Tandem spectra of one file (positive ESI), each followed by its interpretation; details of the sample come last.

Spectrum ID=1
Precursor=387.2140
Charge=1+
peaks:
1. 81.0697		1 = C6H9+
2. 105.0697		2 = C8H9+
3. 107.0853		1 = C8H11+
4. 119.0853		2 = C9H11+
5. 123.0437		2 = C7H7O2+
6. 145.1009		1 = C11H13+
7. 147.1164		8 = C11H15+
8. 151.0385		1 = C8H7O3+
9. 163.0363		1 = C7H8NaO3+
10. 169.0490		1 = C8H9O4+
11. 177.0905		1 = C11H13O2+
12. 224.0000		1
13. 247.1661		19 = C14H24NaO2+
14. 248.1697		2
15. 346.0201		4
16. 346.0605		1
17. 347.0567		1
18. 387.2129		100 = C21H32NaO5+ precursor
$$$$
C21H32NaO5+; most likely C21H32O5 as [M+Na]+. No structure assigned. A better scan would help confirm this. Observed at 5.1 min.

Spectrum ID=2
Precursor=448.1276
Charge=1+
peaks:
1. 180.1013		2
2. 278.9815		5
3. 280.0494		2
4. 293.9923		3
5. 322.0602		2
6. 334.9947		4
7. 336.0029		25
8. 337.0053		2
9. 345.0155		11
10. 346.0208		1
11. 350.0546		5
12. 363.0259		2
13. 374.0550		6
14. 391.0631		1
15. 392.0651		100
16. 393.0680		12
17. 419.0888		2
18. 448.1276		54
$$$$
Likely metal adduct ion. Observed at 5.1 min.

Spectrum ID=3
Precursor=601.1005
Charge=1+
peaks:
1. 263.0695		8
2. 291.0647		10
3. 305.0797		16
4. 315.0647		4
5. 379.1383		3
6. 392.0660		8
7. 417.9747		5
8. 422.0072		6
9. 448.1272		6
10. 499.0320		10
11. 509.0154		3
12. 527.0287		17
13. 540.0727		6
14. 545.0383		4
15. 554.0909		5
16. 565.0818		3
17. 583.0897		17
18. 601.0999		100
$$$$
Precursor loses H2O to 583.0897, C4H8 to 545.0383. Candidate ion formulas, none certain: C29H21N4O9S+ (score 0.33, explains 92%). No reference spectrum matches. Observed at 5.1 min.

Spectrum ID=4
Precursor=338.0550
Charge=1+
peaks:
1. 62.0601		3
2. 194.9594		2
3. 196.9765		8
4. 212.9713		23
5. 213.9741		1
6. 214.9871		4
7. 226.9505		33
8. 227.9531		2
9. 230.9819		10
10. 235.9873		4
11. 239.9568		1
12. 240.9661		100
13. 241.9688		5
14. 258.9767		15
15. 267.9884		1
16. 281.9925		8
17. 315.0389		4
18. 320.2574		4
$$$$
Likely inorganic or metal-containing ion. Observed at 5.2 min.

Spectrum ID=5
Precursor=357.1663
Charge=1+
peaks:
1. 62.0601		15
2. 163.0361		16 = C7H8NaO3+
3. 198.1487		3
4. 216.1589		3
5. 217.1194		81 = C12H18NaO2+
6. 218.1226		6
7. 226.9506		2
8. 238.1794		12
9. 239.1831		2
10. 241.9689		2
11. 253.9975		6
12. 255.0004		8
13. 272.0081		3
14. 273.0113		5
15. 320.2573		3
16. 328.0706		2
17. 329.0734		12
18. 357.1661		100 = C19H26NaO5+ precursor
$$$$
Tentative composition C19H26NaO5+. Another ion of the same compound would help confirm this. Observed at 5.2 min.

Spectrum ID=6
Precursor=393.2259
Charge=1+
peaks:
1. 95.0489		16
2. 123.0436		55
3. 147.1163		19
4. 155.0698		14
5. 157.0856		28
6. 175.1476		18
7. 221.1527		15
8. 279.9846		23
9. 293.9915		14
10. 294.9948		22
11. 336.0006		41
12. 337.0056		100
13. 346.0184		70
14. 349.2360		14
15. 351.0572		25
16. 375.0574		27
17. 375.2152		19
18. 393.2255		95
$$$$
Ion formula C22H33O6+; adduct and structure open. A better scan would help confirm this. Observed at 5.2 min.

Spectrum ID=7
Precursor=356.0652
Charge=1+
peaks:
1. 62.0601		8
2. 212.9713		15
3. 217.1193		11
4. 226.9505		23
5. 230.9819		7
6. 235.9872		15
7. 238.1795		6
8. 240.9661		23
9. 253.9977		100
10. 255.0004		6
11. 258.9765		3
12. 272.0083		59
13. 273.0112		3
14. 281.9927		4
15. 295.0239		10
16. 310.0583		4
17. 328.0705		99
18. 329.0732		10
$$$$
Precursor loses CO to 328.0705. By mass alone: 62.0601 C2H8NO+. Candidate ion formulas, none certain: C11H20NO8P2+ (score 0.15, explains 74%). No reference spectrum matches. Observed at 5.2 min.

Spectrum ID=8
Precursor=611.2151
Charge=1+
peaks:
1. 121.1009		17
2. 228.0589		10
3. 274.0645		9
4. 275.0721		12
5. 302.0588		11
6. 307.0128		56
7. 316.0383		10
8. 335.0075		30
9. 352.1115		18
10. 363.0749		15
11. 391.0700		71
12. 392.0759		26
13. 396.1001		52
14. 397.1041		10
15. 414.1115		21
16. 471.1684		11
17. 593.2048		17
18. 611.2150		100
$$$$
Precursor loses H2O to 593.2048. By mass alone: 121.1009 C9H13+. Candidate ion formulas, none certain: C30H35N4O8S+ (score 0.18, explains 100%). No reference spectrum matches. Observed at 5.3 min.

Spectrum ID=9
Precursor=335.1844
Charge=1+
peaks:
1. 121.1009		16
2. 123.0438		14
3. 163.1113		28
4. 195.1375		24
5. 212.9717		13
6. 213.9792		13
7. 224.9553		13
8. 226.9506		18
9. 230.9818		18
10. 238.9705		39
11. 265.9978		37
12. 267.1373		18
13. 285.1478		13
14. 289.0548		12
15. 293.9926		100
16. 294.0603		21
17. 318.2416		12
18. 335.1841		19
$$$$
Tentative composition C19H27O5+. Much of the strong signal is not assigned to this ion. Observed at 5.4 min.

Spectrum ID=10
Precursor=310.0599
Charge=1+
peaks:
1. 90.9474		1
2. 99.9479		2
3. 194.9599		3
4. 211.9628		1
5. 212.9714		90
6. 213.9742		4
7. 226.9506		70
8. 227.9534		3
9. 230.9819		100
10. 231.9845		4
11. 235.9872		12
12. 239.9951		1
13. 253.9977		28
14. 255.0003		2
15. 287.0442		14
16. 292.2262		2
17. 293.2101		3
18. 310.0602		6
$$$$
Likely inorganic or metal-containing ion. Observed at 5.5 min.

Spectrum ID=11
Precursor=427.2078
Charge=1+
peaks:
1. 74.0963		12
2. 121.0644		2
3. 195.1013		3 = C11H15O3+
4. 196.1048		3
5. 227.1405		3 = C14H20NaO+
6. 229.1582		2
7. 230.1615		2
8. 273.1471		2
9. 273.1806		2
10. 287.1611		58 = C16H24NaO3+
11. 288.1646		7
12. 314.2180		1
13. 367.1871		8 = C21H28NaO4+
14. 387.1005		3
15. 408.2597		2
16. 409.2722		8
17. 410.2737		1
18. 427.2077		100 = C23H32NaO6+ precursor
$$$$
C23H32NaO6+; most likely C23H32O6 as [M+Na]+. No structure assigned. A better scan would help confirm this. Observed at 5.5 min.

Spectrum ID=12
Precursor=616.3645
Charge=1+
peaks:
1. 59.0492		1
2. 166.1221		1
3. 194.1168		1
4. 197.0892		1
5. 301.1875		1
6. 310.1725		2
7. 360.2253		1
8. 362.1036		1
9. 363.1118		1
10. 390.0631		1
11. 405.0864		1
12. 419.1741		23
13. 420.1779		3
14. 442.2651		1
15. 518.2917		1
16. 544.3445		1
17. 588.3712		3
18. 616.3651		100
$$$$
Tentative composition C30H51N5NaO7+. Observed at 5.5 min.

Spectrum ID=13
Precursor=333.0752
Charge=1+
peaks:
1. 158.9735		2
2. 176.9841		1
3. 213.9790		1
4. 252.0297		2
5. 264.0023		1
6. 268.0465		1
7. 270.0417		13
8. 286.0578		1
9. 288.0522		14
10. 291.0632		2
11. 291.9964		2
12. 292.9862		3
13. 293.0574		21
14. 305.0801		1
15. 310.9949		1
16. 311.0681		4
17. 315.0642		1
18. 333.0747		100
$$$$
Ion formula C20H13O5+; adduct and structure open. A better scan would help confirm this. Observed at 5.7 min.

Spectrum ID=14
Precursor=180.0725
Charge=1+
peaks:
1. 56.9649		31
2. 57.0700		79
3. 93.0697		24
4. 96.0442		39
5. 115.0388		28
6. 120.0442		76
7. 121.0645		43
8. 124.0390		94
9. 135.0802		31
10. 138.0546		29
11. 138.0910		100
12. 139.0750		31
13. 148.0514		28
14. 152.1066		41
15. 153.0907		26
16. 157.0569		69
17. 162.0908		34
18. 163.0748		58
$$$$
By mass alone: 96.0442 C5H6NO+, 57.0700 C4H9+. Formula: undetermined. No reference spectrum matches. Observed at 5.7 min.

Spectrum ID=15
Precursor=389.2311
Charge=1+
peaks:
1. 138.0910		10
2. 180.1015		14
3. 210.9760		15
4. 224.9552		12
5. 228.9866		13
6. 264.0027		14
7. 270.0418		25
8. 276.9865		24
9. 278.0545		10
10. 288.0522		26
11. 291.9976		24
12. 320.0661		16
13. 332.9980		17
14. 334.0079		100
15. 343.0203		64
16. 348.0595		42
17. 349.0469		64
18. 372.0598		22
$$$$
Ion formula C23H33O5+; adduct and structure open. A better scan would help confirm this. Much of the strong signal is not assigned to this ion. Observed at 5.7 min.

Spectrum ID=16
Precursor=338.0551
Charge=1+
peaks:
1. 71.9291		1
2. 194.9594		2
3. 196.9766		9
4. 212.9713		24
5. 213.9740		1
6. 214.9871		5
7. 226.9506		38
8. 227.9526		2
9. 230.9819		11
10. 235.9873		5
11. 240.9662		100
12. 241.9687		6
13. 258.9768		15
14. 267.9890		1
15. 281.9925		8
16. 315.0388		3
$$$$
Likely inorganic or metal-containing ion. Observed at 5.7 min.

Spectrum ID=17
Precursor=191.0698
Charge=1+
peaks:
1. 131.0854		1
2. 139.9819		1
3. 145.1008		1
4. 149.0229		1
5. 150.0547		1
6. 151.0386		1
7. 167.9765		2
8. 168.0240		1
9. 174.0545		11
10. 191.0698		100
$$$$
Ion formula C11H11O3+; adduct and structure open. A better scan would help confirm this. Observed at 6.0 min.

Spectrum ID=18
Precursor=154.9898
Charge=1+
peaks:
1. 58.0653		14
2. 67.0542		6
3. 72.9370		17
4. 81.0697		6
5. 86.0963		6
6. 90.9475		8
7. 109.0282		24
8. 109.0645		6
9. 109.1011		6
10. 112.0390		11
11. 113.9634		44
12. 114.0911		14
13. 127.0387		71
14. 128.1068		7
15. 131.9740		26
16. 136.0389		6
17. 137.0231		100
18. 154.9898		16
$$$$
Reads as iron adduct ion (FeC4H7N2O+). A better scan would help confirm this. Observed at 6.0 min.

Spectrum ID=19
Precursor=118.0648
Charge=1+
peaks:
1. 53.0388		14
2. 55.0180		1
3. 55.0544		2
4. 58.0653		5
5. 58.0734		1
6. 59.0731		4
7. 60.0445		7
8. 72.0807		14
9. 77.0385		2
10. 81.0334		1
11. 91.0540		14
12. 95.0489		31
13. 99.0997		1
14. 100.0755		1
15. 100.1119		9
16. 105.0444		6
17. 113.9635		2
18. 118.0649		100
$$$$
Ion formula C8H8N+; adduct and structure open. Observed at 6.0 min.

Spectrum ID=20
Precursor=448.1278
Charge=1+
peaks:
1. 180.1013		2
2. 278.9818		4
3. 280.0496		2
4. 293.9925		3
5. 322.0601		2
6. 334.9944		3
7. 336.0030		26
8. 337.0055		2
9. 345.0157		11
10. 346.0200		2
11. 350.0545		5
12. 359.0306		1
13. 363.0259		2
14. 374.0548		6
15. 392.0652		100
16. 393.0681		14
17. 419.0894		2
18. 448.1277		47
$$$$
Likely metal adduct ion. Observed at 6.0 min.

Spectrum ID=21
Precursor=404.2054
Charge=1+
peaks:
1. 81.0697		4
2. 95.0853		5 = C7H11+
3. 105.0331		6 = C7H5O+
4. 109.1008		3
5. 123.0434		7 = C7H7O2+
6. 145.1008		4
7. 149.0593		100 = C9H9O2+
8. 150.0625		4
9. 154.0492		5 = C7H8NO3+
10. 165.0881		4
11. 210.1120		4
12. 270.0408		4
13. 288.0516		2
14. 343.1873		14
15. 344.1908		6
16. 348.0008		6
17. 363.0634		19
18. 404.2053		8 = C22H30NO6+ precursor
$$$$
Tentative composition C22H30NO6+. Observed at 6.0 min.

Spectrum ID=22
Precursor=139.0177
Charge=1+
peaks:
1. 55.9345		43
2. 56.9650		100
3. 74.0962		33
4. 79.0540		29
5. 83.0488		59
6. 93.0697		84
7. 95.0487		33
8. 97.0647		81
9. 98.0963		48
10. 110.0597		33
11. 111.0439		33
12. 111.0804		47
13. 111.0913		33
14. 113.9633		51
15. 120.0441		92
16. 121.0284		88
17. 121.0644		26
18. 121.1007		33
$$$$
Reads as calcium adduct ion (CaC4H7N2O+). A better scan would help confirm this. Observed at 6.1 min.

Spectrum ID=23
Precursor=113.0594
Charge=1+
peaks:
1. 53.0024		2
2. 58.0653		1
3. 67.0542		2
4. 68.0495		2
5. 69.0334		66 = C4H5O+
6. 69.0698		3 = C5H9+
7. 70.0287		3
8. 70.0368		2
9. 70.0650		7
10. 71.0490		1
11. 72.0806		2
12. 79.0541		4
13. 86.0963		1
14. 95.0489		2
15. 96.0078		2
16. 96.0806		10
17. 97.0645		1
18. 113.0594		100 = C6H9O2+ precursor
$$$$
Tentatively (Hydroxyethyl)methacrylate, C=C(C)C(=O)OCCO (C6H10O3, [M+H-H2O]+). Observed at 6.1 min.
Ranked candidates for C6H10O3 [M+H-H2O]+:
- (Hydroxyethyl)methacrylate, C=C(C)C(=O)OCCO: 67%
- something else: 33%

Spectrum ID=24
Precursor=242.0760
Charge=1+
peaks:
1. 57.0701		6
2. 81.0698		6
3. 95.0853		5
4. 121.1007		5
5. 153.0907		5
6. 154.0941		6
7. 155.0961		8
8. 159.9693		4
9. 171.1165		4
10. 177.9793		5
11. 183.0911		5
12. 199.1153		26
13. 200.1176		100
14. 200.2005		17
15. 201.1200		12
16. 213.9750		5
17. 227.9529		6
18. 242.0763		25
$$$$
By mass alone: 57.0701 C4H9+. Formula: undetermined. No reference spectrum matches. Observed at 6.1 min.

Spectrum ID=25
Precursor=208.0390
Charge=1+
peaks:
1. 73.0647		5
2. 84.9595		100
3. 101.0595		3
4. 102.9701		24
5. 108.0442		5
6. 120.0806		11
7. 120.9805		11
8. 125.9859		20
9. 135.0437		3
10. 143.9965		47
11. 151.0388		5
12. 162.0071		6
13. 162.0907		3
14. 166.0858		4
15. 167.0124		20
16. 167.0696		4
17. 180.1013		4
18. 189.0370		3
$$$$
Reads as calcium adduct ion (CaC7H10N3O2+). Observed at 6.2 min.

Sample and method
Acquired on: Q Exactive
Run type: standard
Extract: ethyl acetate
Method: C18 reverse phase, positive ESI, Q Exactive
Material: altertoxin II
Dataset: Chemical and Genetic Fungal Diversity
Keywords: LCMS, ALTERNARIA
